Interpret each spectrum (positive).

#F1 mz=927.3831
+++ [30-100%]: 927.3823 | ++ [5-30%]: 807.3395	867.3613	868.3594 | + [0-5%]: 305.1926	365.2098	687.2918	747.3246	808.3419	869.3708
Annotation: Losses from the precursor: C2H4O2 to 867.3613, C6H12O6 to 747.3246. Retention time: 353 s.

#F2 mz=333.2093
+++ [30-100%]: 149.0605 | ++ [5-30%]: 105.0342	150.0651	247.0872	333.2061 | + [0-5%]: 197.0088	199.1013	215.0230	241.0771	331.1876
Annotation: Ion formula probably C20H29O4+. The call may need more than this one scan. Estimated probability 0.53. Retention time: 355 s.
Peak assignments: m/z 333.2061 C20H29O4+ precursor; m/z 149.0605 C9H9O2+; m/z 105.0342 C7H5O+

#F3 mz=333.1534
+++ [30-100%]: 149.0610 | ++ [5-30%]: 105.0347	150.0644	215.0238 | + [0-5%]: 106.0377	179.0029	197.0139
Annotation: [M+NH4]+ of C18H18O5; best candidate, uncertain: Diethylene glycol dibenzoate, O=C(OCCOCCOC(=O)c1ccccc1)c1ccccc1. The selected precursor is its M+1 isotope peak. Estimated probability 0.64. Retention time: 360 s.

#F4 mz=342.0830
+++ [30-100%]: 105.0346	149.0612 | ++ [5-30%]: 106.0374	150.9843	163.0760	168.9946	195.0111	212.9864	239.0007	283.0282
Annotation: Reads as calcium adduct ion (CaC17H19N2OCl+). Estimated probability 0.55. Retention time: 361 s.

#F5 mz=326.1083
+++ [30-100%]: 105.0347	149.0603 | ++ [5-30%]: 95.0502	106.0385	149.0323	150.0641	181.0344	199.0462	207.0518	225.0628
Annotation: Not annotated. Retention time: 368 s.

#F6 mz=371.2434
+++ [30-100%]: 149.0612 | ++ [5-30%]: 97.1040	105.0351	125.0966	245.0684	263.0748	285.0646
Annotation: Ion formula probably C20H35O6+. This ion alone may not settle the call. Estimated probability 0.51. Retention time: 369 s.
Peak assignments: m/z 149.0612 C9H9O2+; m/z 125.0966 C8H13O+; m/z 105.0351 C7H5O+

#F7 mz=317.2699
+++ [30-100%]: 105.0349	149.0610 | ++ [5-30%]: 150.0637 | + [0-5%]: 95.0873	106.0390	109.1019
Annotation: Likely formula C18H36O4 ([M+H]+, ion C18H37O4+). Retention time: 375 s.

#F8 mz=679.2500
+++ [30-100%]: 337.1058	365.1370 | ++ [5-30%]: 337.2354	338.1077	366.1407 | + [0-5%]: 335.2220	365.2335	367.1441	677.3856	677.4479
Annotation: Likely formula C19H20O5 ([2M+Na]+, ion C38H40NaO10+). This ion alone may not settle the call. Estimated probability 0.78. Retention time: 375 s.

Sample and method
Organism: Homo sapiens
Acquired on: maXis
Preparation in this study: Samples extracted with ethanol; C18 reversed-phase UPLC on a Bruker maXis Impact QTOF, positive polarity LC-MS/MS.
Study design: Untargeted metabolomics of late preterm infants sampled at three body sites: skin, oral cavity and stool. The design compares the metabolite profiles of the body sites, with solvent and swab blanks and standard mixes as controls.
Method: C18 RP-UPLC maXis Impact positive mode
Material: skin swab
Clinical group: healthy late preterm infant
Accession: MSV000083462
